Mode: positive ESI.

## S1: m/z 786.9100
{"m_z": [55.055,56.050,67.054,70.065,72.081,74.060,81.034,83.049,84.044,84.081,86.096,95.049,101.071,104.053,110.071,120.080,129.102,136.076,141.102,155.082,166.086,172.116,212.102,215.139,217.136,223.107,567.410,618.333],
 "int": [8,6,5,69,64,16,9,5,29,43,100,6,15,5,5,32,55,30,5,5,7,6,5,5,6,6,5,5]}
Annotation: By mass alone: 136.076 C8H10NO+, 120.080 C8H10N+, 101.071 C4H9N2O+, 86.096 C5H12N+, 84.081 C5H10N+, 84.044 C4H6NO+, 81.034 C5H5O+, 74.060 C3H8NO+, 72.081 C4H10N+, 70.065 C4H8N+, 56.050 C3H6N+, 55.055 C4H7+. RT 261 s.

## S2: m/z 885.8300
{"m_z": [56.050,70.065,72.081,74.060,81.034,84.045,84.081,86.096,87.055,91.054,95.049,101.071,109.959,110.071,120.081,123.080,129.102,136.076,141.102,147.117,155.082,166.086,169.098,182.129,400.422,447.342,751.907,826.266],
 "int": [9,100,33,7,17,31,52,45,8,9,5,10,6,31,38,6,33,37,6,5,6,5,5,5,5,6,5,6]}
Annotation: By mass alone: 147.117 C11H15+, 141.102 C7H13N2O+, 120.081 C8H10N+, 101.071 C4H9N2O+, 91.054 C7H7+, 87.055 C3H7N2O+, 86.096 C5H12N+, 84.081 C5H10N+, 84.045 C4H6NO+, 74.060 C3H8NO+, 72.081 C4H10N+, 70.065 C4H8N+, 56.050 C3H6N+. RT 239 s.

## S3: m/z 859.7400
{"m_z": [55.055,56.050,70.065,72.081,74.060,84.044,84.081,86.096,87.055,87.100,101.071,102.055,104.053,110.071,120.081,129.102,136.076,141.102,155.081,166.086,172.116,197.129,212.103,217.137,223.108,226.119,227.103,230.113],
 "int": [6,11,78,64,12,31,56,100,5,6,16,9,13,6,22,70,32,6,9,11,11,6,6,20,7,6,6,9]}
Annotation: By mass alone: 120.081 C8H10N+, 102.055 C4H8NO2+, 101.071 C4H9N2O+, 87.055 C3H7N2O+, 86.096 C5H12N+, 84.081 C5H10N+, 84.044 C4H6NO+, 74.060 C3H8NO+, 72.081 C4H10N+, 70.065 C4H8N+, 56.050 C3H6N+, 55.055 C4H7+. RT 233 s.

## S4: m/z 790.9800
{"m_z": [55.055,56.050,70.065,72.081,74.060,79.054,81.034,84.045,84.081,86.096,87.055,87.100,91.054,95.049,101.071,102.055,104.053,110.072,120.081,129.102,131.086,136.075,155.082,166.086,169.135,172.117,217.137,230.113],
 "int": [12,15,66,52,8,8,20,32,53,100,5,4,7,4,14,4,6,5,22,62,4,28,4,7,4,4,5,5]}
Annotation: By mass alone: 120.081 C8H10N+, 101.071 C4H9N2O+, 91.054 C7H7+, 87.055 C3H7N2O+, 86.096 C5H12N+, 84.081 C5H10N+, 84.045 C4H6NO+, 79.054 C6H7+, 74.060 C3H8NO+, 72.081 C4H10N+, 70.065 C4H8N+, 56.050 C3H6N+, 55.055 C4H7+. RT 247 s.

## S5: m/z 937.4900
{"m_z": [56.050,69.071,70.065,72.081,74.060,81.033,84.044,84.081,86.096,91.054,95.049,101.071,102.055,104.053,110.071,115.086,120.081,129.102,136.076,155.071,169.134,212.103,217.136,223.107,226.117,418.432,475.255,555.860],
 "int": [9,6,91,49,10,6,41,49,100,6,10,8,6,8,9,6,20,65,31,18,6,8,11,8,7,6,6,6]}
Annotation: By mass alone: 169.134 C9H17N2O+, 155.071 C8H11O3+, 120.081 C8H10N+, 115.086 C5H11N2O+, 110.071 C5H8N3+, 102.055 C4H8NO2+, 101.071 C4H9N2O+, 95.049 C6H7O+, 91.054 C7H7+, 86.096 C5H12N+, 84.081 C5H10N+, 84.044 C4H6NO+, 74.060 C3H8NO+, 72.081 C4H10N+, 70.065 C4H8N+, 69.071 C5H9+, 56.050 C3H6N+. RT 244 s.

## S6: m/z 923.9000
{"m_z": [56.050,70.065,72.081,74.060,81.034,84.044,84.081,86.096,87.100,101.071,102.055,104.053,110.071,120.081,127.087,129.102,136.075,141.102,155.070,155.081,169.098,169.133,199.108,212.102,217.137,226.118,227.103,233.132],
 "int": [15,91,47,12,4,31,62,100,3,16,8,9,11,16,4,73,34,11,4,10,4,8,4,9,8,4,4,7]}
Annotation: By mass alone: 120.081 C8H10N+, 110.071 C5H8N3+, 102.055 C4H8NO2+, 101.071 C4H9N2O+, 86.096 C5H12N+, 84.081 C5H10N+, 84.044 C4H6NO+, 74.060 C3H8NO+, 72.081 C4H10N+, 70.065 C4H8N+, 56.050 C3H6N+. RT 241 s.

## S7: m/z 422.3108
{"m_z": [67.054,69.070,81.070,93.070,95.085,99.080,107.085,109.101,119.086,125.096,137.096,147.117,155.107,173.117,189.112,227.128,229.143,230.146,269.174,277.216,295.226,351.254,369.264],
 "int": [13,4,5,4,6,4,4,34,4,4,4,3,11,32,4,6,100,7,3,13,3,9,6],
 "assignment": ["C5H7+","","C6H9+","","C7H11+","C6H11O+","","C8H13+","","","","","C9H15O2+","C9H17O3+","","C12H19O4+","C12H21O4+","","","C18H29O2+","","C21H35O4+","C21H37O5+"]}
Annotation: Likely the lipid MG 18:1;O3 (C21H40O7, [M+NH4]+). RT 252 s.

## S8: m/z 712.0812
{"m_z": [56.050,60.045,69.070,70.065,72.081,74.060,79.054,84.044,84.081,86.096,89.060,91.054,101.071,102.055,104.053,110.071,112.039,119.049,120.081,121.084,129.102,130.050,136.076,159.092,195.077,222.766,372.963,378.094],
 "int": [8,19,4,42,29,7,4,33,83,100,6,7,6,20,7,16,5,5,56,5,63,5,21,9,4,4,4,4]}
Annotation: By mass alone: 159.092 C10H11N2+, 130.050 C5H8NO3+, 120.081 C8H10N+, 112.039 C5H6NO2+, 102.055 C4H8NO2+, 101.071 C4H9N2O+, 91.054 C7H7+, 89.060 C4H9O2+, 86.096 C5H12N+, 84.081 C5H10N+, 84.044 C4H6NO+, 74.060 C3H8NO+, 72.081 C4H10N+, 70.065 C4H8N+, 60.045 C2H6NO+, 56.050 C3H6N+. RT 238 s.

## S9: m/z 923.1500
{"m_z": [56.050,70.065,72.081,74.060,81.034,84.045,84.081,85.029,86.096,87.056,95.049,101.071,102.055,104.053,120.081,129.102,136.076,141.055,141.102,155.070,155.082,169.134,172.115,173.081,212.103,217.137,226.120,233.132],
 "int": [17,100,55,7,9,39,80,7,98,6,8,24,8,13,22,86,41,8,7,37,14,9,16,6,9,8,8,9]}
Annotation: By mass alone: 169.134 C9H17N2O+, 141.055 C7H9O3+, 120.081 C8H10N+, 102.055 C4H8NO2+, 101.071 C4H9N2O+, 87.056 C3H7N2O+, 86.096 C5H12N+, 85.029 C4H5O2+, 84.081 C5H10N+, 84.045 C4H6NO+, 81.034 C5H5O+, 74.060 C3H8NO+, 72.081 C4H10N+, 70.065 C4H8N+, 56.050 C3H6N+. RT 255 s.

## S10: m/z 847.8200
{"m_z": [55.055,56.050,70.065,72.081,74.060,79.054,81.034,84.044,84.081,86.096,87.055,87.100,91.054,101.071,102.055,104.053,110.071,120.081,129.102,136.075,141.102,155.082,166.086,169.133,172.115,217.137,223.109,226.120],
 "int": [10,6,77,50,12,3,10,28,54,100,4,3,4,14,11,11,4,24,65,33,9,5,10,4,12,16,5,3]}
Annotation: By mass alone: 120.081 C8H10N+, 102.055 C4H8NO2+, 101.071 C4H9N2O+, 86.096 C5H12N+, 84.081 C5H10N+, 84.044 C4H6NO+, 74.060 C3H8NO+, 72.081 C4H10N+, 70.065 C4H8N+, 56.050 C3H6N+, 55.055 C4H7+. RT 267 s.

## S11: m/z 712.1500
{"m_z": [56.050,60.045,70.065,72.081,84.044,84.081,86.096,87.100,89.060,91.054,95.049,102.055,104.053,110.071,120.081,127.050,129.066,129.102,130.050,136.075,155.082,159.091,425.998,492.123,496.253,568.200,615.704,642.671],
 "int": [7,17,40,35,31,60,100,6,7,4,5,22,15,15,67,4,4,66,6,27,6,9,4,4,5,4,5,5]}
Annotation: By mass alone: 159.091 C10H11N2+, 130.050 C5H8NO3+, 120.081 C8H10N+, 102.055 C4H8NO2+, 89.060 C4H9O2+, 86.096 C5H12N+, 84.081 C5H10N+, 84.044 C4H6NO+, 72.081 C4H10N+, 70.065 C4H8N+, 60.045 C2H6NO+, 56.050 C3H6N+. RT 240 s.

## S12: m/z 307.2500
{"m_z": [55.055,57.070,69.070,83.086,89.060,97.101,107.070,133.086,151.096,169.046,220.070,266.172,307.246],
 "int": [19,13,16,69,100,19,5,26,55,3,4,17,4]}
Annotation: By mass alone: 107.070 C4H11O3+, 97.101 C7H13+, 89.060 C4H9O2+, 83.086 C6H11+, 69.070 C5H9+, 57.070 C4H9+, 55.055 C4H7+. RT 260 s.

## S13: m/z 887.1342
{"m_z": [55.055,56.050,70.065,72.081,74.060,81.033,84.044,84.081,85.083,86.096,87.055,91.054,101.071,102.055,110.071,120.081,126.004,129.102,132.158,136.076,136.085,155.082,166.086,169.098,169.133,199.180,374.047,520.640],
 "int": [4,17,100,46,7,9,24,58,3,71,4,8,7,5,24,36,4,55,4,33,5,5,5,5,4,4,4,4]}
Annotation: By mass alone: 136.076 C8H10NO+, 120.081 C8H10N+, 102.055 C4H8NO2+, 101.071 C4H9N2O+, 91.054 C7H7+, 86.096 C5H12N+, 84.081 C5H10N+, 84.044 C4H6NO+, 74.060 C3H8NO+, 72.081 C4H10N+, 70.065 C4H8N+, 56.050 C3H6N+. RT 232 s.

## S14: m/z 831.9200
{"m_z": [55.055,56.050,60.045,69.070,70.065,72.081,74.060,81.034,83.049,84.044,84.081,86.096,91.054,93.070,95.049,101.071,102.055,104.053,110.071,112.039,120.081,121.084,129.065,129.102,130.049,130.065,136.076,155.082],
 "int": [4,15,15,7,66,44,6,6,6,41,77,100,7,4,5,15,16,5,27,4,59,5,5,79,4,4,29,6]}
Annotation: By mass alone: 129.065 C5H9N2O2+, 120.081 C8H10N+, 102.055 C4H8NO2+, 101.071 C4H9N2O+, 91.054 C7H7+, 86.096 C5H12N+, 84.081 C5H10N+, 84.044 C4H6NO+, 81.034 C5H5O+, 74.060 C3H8NO+, 72.081 C4H10N+, 70.065 C4H8N+, 69.070 C5H9+, 60.045 C2H6NO+, 56.050 C3H6N+. RT 234 s.

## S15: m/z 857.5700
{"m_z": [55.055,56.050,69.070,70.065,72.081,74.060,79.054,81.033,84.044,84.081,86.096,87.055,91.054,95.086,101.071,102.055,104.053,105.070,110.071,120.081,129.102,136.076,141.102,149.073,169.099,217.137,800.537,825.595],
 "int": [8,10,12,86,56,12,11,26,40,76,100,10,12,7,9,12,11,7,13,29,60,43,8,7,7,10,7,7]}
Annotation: By mass alone: 136.076 C8H10NO+, 129.102 C6H13N2O+, 120.081 C8H10N+, 105.070 C8H9+, 102.055 C4H8NO2+, 101.071 C4H9N2O+, 95.086 C7H11+, 91.054 C7H7+, 87.055 C3H7N2O+, 86.096 C5H12N+, 84.081 C5H10N+, 84.044 C4H6NO+, 79.054 C6H7+, 74.060 C3H8NO+, 72.081 C4H10N+, 70.065 C4H8N+, 69.070 C5H9+, 56.050 C3H6N+, 55.055 C4H7+. RT 258 s.

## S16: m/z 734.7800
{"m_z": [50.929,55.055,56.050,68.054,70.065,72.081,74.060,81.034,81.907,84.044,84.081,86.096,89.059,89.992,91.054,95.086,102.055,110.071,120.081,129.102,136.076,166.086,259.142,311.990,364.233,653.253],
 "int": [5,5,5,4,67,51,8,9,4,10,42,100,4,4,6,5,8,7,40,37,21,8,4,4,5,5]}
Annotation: By mass alone: 120.081 C8H10N+, 110.071 C5H8N3+, 102.055 C4H8NO2+, 91.054 C7H7+, 86.096 C5H12N+, 84.081 C5H10N+, 84.044 C4H6NO+, 81.034 C5H5O+, 74.060 C3H8NO+, 72.081 C4H10N+, 70.065 C4H8N+, 56.050 C3H6N+. RT 242 s.

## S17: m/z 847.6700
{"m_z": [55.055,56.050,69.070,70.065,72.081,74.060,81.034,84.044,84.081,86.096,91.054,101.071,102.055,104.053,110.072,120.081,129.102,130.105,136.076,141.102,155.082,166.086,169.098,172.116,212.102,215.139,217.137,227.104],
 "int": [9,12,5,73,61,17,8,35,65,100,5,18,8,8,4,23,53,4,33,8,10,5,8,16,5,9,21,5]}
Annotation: By mass alone: 120.081 C8H10N+, 102.055 C4H8NO2+, 101.071 C4H9N2O+, 91.054 C7H7+, 86.096 C5H12N+, 84.081 C5H10N+, 84.044 C4H6NO+, 81.034 C5H5O+, 74.060 C3H8NO+, 72.081 C4H10N+, 70.065 C4H8N+, 56.050 C3H6N+, 55.055 C4H7+. RT 261 s.

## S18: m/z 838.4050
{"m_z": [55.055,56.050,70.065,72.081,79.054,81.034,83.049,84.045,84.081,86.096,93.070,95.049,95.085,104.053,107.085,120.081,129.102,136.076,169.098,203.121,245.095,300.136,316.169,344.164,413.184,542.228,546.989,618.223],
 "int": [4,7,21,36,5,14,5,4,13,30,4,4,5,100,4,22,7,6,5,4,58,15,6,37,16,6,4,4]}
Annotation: By mass alone: 120.081 C8H10N+, 86.096 C5H12N+, 84.081 C5H10N+, 79.054 C6H7+, 72.081 C4H10N+, 70.065 C4H8N+, 56.050 C3H6N+. RT 253 s.

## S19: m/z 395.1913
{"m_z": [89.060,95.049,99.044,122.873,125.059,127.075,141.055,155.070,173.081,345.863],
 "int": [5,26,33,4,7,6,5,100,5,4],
 "assignment": ["C4H9O2+","C6H7O+","C5H7O2+","","C7H9O2+","C7H11O2+","C7H9O3+","C8H11O3+","C8H13O4+",""]}
Annotation: C17H31O10+; most likely C17H30O10 as [M+H]+. No structure assigned. RT 260 s.
Structure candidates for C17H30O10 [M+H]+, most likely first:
  COCC1OC(OC2C3COC(O3)C(OC)C2OC)C(OC)C(OC)C1O (in silico) 10%
  COCC1OC(OC2C3COC(O3)C(O)C2OC)C(OC)C(OC)C1OC (in silico) 3%
  COCC1OC(OC2C=C(OC)C(O)OC2CO)C(OC)C(OC)C1OC 3%
  COCC1OC(OC2C3COC(O3)C(OC)C2OC)C(O)C(OC)C1OC (in silico) 3%
  none of these 81%

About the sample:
Species: Homo sapiens
Instrument: Q Exactive
This injection: extract: 80% methanol; time: waking; material: saliva
Project: SEED - Saliva Dataset
